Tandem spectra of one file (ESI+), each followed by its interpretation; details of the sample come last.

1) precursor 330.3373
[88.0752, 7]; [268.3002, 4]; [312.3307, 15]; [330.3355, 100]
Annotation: The ion is C20H44NO2+. Retention 426 s.

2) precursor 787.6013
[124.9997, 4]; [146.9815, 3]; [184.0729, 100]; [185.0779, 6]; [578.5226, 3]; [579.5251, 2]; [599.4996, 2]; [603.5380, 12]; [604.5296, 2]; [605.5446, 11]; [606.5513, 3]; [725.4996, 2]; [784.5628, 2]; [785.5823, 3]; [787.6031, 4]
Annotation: The ion is C44H85NO8P+. Likely class: Glycerophospholipids. What was isolated is the M+1 isotope of that ion. Retention 454 s.

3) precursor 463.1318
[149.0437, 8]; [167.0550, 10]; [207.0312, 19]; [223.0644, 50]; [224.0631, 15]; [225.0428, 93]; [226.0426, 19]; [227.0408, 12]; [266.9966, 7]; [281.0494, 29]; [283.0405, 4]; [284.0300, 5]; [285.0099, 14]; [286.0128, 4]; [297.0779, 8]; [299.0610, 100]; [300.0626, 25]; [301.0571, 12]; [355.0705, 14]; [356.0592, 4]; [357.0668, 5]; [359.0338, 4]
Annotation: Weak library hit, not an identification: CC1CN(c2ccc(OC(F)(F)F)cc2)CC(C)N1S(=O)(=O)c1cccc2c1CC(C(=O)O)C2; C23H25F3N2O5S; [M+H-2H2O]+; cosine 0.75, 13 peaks. Formula: undetermined. Retention 495 s.

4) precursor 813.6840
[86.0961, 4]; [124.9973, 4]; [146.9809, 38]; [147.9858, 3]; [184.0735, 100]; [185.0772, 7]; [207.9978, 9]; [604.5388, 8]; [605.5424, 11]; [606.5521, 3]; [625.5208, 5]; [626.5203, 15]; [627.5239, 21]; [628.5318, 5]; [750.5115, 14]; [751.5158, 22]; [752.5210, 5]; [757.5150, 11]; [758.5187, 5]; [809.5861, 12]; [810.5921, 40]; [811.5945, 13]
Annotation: C47H94N2O6P+; most likely C47H93N2O6P as [M+H]+. No structure assigned. Retention 574 s.

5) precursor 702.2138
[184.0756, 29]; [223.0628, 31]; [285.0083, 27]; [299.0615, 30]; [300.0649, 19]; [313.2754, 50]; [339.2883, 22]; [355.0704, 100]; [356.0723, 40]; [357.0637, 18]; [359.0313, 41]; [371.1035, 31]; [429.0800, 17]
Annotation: Reads as siloxane background ion. A better scan would help confirm this. Retention 601 s.

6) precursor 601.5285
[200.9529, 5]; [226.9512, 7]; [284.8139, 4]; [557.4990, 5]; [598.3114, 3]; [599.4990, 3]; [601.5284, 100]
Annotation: Reads as inorganic or metal-containing ion. Retention 631 s.

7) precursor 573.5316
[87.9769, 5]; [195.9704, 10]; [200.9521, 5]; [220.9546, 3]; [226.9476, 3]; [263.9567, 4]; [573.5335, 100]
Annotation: Reads as inorganic or metal-containing ion. Retention 750 s.

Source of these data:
Acquired on: maXis
Method: C18 RP-UHPLC, positive ESI, maXis Impact
Run type: blank
Data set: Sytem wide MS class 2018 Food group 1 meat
